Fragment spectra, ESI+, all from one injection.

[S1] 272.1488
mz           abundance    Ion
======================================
219.1011     1.00         C13H15O3+
165.0880     0.87
173.0957     0.47         C12H13O+
131.0489     0.39         C9H7O+
195.0986     0.26
177.0542     0.12         C10H9O3+
244.1176     0.11         C11H18NO5+
166.0925     0.08
226.1069     0.08         C11H16NO4+
220.1044     0.08
174.0990     0.04
196.1023     0.03
163.0730     0.03
179.0697     0.03
ID: Likely formula C13H18O5 ([M+NH4]+, ion C13H22NO5+). Observed at 182 s.
Structure candidates for C13H18O5 [M+NH4]+, most likely first: Stachyline E, CC(C)(O)C(O)COc1ccc(CC(=O)O)cc1 (0.19); other (0.81)

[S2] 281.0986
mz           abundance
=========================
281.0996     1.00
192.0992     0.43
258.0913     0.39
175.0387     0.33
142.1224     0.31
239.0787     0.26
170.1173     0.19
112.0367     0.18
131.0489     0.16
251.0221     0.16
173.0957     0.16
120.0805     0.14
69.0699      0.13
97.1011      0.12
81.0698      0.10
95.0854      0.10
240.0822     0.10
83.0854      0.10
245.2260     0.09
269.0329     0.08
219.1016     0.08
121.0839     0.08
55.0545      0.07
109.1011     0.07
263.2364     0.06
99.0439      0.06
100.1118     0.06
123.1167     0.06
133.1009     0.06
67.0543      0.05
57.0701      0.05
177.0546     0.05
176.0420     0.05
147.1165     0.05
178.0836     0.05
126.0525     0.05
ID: Fragments with one fitting formula: 123.1167 C9H15+, 109.1011 C8H13+, 99.0439 C5H7O2+, 97.1011 C7H13+, 95.0854 C7H11+, 83.0854 C6H11+, 81.0698 C6H9+, 69.0699 C5H9+, 67.0543 C5H7+, 57.0701 C4H9+, 55.0545 C4H7+. Observed at 182 s.

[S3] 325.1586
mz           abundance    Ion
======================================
121.0282     1.00         C7H5O2+
325.1595     0.69         precursor
219.0647     0.59
192.0732     0.27
220.0680     0.17
191.0699     0.17
122.0315     0.13
285.0189     0.07
210.0847     0.07         C7H13N3NaO3+
151.0386     0.06
62.0601      0.06         C2H8NO+
168.1017     0.06
152.0420     0.05
86.0963      0.05         C5H12N+
99.0439      0.05         C5H7O2+
306.1037     0.04
193.0747     0.04
209.0809     0.03
81.0697      0.03
57.0337      0.03
ID: Likely COCN(COC)c1nc(N)nc(N(COC)COC)n1 or a close isomer (C11H22N6O4, [M+Na]+). This ion alone may not settle the call. Observed at 185 s.

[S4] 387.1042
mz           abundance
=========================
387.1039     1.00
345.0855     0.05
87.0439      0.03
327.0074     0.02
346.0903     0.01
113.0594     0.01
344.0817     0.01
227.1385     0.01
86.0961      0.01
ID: Fragments with one fitting formula: 113.0594 C6H9O2+, 87.0439 C4H7O2+, 86.0961 C5H12N+. Observed at 184 s.

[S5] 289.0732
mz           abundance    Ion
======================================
179.0699     1.00         C10H11O3+
151.0730     0.64
81.0698      0.61         C6H9+
197.0805     0.55         C10H13O4+
119.0489     0.54         C8H7O+
289.0700     0.48
195.0985     0.47
137.0595     0.46         C8H9O2+
165.0881     0.44
271.0600     0.32
161.0595     0.31         C10H9O2+
99.0075      0.29         C4H3O3+
113.0594     0.25         C6H9O2+
133.0645     0.20         C9H9O+
79.0541      0.16         C6H7+
139.0727     0.16
114.0629     0.15
145.0491     0.15         C6H9O4+
107.0488     0.15         C7H7O+
123.1168     0.14         C9H15+
109.0646     0.14         C7H9O+
95.0491      0.14         C6H7O+
105.0697     0.13         C8H9+
99.0439      0.13         C5H7O2+
123.0437     0.13         C7H7O2+
202.1078     0.13
225.0571     0.13         C11H13O3S+
144.9951     0.12         C5H5O3S+
243.0661     0.12
97.0648      0.12         C6H9O+
121.0646     0.11         C8H9O+
102.0913     0.11
125.0596     0.11         C7H9O2+
107.0853     0.10         C8H11+
163.0728     0.10
197.1283     0.10
ID: Ion formula probably C12H17O6S+. Observed at 181 s.

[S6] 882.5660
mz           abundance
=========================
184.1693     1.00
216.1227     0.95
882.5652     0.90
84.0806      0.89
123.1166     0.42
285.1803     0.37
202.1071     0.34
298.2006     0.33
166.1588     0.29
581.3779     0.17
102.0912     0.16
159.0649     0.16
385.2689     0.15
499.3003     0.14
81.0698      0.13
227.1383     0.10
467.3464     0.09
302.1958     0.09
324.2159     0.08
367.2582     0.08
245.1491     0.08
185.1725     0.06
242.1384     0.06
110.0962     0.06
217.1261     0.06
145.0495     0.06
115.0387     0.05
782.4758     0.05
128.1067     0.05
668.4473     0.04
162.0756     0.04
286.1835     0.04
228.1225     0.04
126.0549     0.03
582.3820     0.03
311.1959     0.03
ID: Fragments with one fitting formula: 166.1588 C11H20N+, 159.0649 C7H11O4+, 145.0495 C6H9O4+, 123.1166 C9H15+, 115.0387 C5H7O3+, 110.0962 C7H12N+, 102.0912 C5H12NO+, 84.0806 C5H10N+, 81.0698 C6H9+. Observed at 180 s.

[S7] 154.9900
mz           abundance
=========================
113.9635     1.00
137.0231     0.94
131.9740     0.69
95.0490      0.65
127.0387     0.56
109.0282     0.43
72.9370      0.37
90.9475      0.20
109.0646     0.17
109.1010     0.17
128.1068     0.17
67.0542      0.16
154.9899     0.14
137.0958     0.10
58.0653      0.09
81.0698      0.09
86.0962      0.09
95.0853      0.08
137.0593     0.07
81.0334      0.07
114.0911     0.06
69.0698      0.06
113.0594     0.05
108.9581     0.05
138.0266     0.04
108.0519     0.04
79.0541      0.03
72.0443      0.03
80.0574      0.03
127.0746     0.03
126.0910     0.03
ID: Probably not a sample metabolite as such: iron adduct ion, FeC4H7N2O+. Observed at 179 s.

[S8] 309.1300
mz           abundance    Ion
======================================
121.0282     1.00         C7H5O2+
309.1304     0.95         precursor
286.0861     0.14
123.1166     0.12         C9H15+
202.1070     0.10
81.0698      0.09         C6H9+
116.1068     0.09
205.0855     0.09         C12H13O3+
143.0940     0.07
265.0516     0.06
200.1461     0.05
230.9818     0.05
145.0494     0.05         C6H9O4+
181.0857     0.05         C10H13O3+
85.0647      0.04         C5H9O+
212.9709     0.04
84.0807      0.04
246.1331     0.04
226.9506     0.03
ID: Ion formula probably C14H22NaO6+. This ion alone may not settle the call. Observed at 183 s.

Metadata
Source: Alternaria
Mass spectrometer: Q Exactive
Study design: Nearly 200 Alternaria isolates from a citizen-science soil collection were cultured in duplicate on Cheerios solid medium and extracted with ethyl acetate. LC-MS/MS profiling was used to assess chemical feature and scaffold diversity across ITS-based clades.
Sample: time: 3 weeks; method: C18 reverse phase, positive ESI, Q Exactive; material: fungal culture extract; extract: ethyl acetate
Data set: Chemical and Genetic Fungal Diversity
